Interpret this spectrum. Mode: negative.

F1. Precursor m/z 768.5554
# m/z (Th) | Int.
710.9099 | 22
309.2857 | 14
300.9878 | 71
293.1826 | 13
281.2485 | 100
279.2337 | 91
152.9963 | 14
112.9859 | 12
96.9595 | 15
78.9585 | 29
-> The ion is C43H79NO8P-. The spectrum may be mixed. Retention 9.1 min. Energy setting: 40.

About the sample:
Organism or sample type: Triticum aestivum
Acquired on: Thermo Q Exactive HF-X Orbitrap
Study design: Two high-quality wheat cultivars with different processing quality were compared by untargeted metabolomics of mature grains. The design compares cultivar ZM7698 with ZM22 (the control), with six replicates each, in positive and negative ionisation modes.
This injection: strain: Zhoumai 22; method: negative polarity, C18; material: grain; extract: 80% methanol; sample source: wheat grains
Data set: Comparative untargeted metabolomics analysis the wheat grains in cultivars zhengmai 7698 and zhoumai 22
